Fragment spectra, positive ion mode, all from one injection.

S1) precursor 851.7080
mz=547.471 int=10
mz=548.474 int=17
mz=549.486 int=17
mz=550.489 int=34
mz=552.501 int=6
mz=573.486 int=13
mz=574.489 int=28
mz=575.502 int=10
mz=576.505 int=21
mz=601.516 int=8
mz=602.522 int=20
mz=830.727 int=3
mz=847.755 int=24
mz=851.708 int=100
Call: Ion formula probably C53H96NaO6+. (p = 0.69). RT 10.2 min.

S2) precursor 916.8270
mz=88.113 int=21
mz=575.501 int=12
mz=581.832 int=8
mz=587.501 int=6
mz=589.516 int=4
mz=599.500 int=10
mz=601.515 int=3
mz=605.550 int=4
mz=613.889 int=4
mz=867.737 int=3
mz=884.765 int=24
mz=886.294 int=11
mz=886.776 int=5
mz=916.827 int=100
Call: Ion formula probably C58H110NO6+. This scan alone may not settle the call. RT 10.2 min.

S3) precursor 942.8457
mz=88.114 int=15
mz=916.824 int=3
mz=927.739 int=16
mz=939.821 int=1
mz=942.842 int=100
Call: Ion formula probably C60H112NO6+. This scan alone may not settle the call. RT 10.2 min.

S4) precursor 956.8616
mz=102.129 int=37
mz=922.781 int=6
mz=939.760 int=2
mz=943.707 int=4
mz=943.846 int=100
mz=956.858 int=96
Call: Ion formula probably C61H114NO6+. This scan alone may not settle the call. RT 10.3 min.

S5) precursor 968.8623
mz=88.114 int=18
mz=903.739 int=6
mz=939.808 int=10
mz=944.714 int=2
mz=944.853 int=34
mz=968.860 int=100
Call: Ion formula probably C62H114NO6+. This scan alone may not settle the call. RT 10.3 min.

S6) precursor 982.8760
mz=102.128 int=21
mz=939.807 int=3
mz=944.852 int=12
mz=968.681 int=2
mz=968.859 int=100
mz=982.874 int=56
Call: Ion formula probably C63H116NO6+. This scan alone may not settle the call. (p = 0.77). RT 10.3 min.
Annotated peaks: 982.874 C63H116NO6+ (precursor) | 968.859 C62H114NO6+ (loss of CH2)

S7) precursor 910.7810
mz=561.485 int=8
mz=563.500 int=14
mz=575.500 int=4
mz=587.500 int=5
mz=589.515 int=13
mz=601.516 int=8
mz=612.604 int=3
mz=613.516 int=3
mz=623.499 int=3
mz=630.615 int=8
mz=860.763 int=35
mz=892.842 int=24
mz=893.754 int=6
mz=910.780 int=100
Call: The ion is C58H104NO6+. Likely class: Glycerolipids. (p = 0.97). RT 10.4 min.
Annotated peaks: 910.780 C58H104NO6+ (precursor) | 893.754 C58H101O6+ (loss of NH3) | 630.615 C42H80NO2+ | 623.499 C41H67O4+ | 613.516 C40H69O4+ | 601.516 C39H69O4+ | 589.515 C38H69O4+ | 587.500 C38H67O4+ | 575.500 C37H67O4+ | 563.500 C36H67O4+ | 561.485 C36H65O4+

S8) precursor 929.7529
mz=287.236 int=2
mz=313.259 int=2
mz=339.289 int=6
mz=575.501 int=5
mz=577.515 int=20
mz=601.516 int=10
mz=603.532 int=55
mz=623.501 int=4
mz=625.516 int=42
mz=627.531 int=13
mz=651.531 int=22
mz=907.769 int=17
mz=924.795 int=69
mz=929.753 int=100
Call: The ion is C59H102NaO6+. Likely class: Glycerolipids. Another ion of the same compound would help confirm this. (p = 0.98). RT 10.4 min.
Annotated peaks: 929.753 C59H102NaO6+ (precursor) | 339.289 C21H39O3+

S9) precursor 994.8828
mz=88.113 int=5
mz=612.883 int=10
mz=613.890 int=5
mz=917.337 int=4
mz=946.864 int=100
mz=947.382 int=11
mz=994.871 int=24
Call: Ion formula probably C64H116NO6+. This scan alone may not settle the call. RT 10.5 min.

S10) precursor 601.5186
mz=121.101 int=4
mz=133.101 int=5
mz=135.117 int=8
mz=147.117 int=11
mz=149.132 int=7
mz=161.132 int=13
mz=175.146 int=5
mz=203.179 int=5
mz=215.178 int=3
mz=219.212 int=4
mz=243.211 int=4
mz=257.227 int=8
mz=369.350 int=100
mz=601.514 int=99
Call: Ion formula probably C39H69O4+. (p = 0.80). RT 10.5 min.
Annotated peaks: 601.514 C39H69O4+ (precursor) | 369.350 C27H45+ | 257.227 C19H29+ | 203.179 C15H23+ | 161.132 C12H17+ | 149.132 C11H17+ | 147.117 C11H15+ | 135.117 C10H15+ | 133.101 C10H13+

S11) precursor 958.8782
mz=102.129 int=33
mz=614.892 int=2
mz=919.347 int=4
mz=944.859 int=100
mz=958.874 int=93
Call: The ion is C61H116NO6+. Likely class: Glycerolipids. This scan alone may not settle the call. (p = 0.94). RT 10.5 min.
Annotated peaks: 958.874 C61H116NO6+ (precursor) | 944.859 C60H114NO6+ (loss of CH2)

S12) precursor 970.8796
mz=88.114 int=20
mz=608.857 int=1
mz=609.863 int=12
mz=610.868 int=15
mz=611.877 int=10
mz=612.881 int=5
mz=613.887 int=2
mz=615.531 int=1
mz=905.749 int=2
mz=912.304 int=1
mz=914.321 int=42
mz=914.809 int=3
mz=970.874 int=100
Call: Ion formula probably C62H116NO6+. This scan alone may not settle the call. RT 10.5 min.

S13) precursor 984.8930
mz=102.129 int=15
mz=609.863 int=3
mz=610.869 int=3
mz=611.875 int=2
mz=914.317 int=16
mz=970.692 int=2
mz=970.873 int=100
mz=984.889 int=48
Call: Ion formula probably C63H118NO6+. This scan alone may not settle the call. (p = 0.70). RT 10.5 min.
Annotated peaks: 984.889 C63H118NO6+ (precursor) | 970.873 C62H116NO6+ (loss of CH2)

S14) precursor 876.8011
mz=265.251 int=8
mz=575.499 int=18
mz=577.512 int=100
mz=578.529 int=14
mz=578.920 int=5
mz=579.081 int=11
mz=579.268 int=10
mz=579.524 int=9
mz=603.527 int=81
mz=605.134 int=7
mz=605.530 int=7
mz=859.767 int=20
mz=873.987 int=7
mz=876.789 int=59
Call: Ion formula probably C55H106NO6+. Another ion of the same compound would help confirm this. RT 10.6 min.

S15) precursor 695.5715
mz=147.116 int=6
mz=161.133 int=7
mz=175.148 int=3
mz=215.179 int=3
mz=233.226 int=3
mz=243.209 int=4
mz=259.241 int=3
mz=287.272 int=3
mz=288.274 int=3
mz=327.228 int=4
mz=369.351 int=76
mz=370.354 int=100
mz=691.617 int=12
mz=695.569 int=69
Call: Tentatively the lipid CE 20:4 (C47H76O2, [M+Na]+). (p = 0.65). RT 10.7 min.
Annotated peaks: 695.569 C47H76NaO2+ (precursor) | 369.351 C27H45+ | 161.133 C12H17+ | 147.116 C11H15+

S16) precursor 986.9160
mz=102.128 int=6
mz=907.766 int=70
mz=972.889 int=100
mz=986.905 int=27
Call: Ion formula probably C63H120NO6+. Likely class: Glycerolipids. This scan alone may not settle the call. (p = 0.88). RT 10.7 min.
Annotated peaks: 986.905 C63H120NO6+ (precursor) | 972.889 C62H118NO6+ (loss of CH2)

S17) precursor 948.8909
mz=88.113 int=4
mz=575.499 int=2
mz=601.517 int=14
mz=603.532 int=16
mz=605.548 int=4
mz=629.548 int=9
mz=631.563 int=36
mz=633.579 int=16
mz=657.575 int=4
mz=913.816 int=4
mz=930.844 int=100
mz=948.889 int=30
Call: The ion is C60H118NO6+. This scan alone may not settle the call. Some main peaks are unassigned, so the spectrum may be mixed. RT 10.9 min.

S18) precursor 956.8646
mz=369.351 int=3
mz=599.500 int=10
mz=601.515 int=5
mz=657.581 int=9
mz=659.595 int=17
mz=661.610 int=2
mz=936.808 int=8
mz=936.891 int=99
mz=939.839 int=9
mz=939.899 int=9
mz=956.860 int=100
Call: The ion is C61H114NO6+. RT 11.0 min.

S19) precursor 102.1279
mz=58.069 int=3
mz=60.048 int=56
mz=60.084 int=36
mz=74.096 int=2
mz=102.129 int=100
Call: Ion formula probably C6H16N+. Possibly formed in the source. RT 11.1 min.

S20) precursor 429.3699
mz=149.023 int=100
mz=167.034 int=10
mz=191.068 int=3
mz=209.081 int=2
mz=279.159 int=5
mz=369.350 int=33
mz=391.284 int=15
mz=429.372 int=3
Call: Ion formula probably C29H49O2+. This scan alone may not settle the call. Some main peaks are unassigned, so the spectrum may be mixed. RT 11.1 min.

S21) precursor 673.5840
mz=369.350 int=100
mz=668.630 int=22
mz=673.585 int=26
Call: Ranked ion formulas (unconfirmed): C42H77N2O4+ (79% of fragment height). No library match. RT 11.1 min.

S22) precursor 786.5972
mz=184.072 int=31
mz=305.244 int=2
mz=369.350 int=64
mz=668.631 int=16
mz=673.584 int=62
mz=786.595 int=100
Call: Ion formula probably C44H85NO8P+. Likely class: Glycerophospholipids. This scan alone may not settle the call. (p = 0.86). RT 11.2 min.
Annotated peaks: 786.595 C44H85NO8P+ (precursor) | 369.350 C27H45+ | 184.072 C5H15NO4P+

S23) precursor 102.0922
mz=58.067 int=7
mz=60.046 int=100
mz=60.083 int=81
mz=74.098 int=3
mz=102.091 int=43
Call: Losses from the precursor: C2H2O to 60.083, C3H6 to 60.046. No formula scored well. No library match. RT 11.3 min.

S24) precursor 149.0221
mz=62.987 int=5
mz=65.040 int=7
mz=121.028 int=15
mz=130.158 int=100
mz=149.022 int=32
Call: Ion formula probably C8H5O3+. Possibly formed in the source. Some main peaks are unassigned, so the spectrum may be mixed. RT 11.3 min.

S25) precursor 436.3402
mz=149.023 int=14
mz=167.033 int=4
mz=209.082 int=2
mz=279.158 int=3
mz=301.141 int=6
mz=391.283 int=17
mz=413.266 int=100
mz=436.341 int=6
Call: Ion formula probably C26H46NO4+. This scan alone may not settle the call. Some main peaks are unassigned, so the spectrum may be mixed. RT 11.4 min.

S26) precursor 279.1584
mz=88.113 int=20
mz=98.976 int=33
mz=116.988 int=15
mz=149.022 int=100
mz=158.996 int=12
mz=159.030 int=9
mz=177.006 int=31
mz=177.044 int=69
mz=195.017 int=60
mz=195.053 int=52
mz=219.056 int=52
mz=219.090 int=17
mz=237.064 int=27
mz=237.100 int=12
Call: Ion C16H23O4+, likely [M+H]+ of C16H22O4; structure open. Some main peaks are unassigned, so the spectrum may be mixed. RT 11.4 min.

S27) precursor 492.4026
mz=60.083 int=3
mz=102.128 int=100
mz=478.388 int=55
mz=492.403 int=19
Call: Ion formula probably C30H54NO4+. This scan alone may not settle the call. RT 11.4 min.

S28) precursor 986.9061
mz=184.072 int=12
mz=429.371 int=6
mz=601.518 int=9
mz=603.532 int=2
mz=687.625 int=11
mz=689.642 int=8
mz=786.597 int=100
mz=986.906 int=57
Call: The ion is C63H120NO6+. Some main peaks are unassigned, so the spectrum may be mixed. RT 11.5 min.

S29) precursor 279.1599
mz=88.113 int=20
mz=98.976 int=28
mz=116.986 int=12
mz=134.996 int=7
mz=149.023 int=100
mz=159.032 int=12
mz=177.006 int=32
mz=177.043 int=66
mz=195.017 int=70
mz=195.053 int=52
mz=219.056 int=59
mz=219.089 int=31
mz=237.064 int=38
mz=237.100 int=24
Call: Ion C16H23O4+, likely [M+H]+ of C16H22O4; structure open. Some main peaks are unassigned, so the spectrum may be mixed. RT 11.8 min.

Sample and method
Species: Homo sapiens
Material: plasma
Data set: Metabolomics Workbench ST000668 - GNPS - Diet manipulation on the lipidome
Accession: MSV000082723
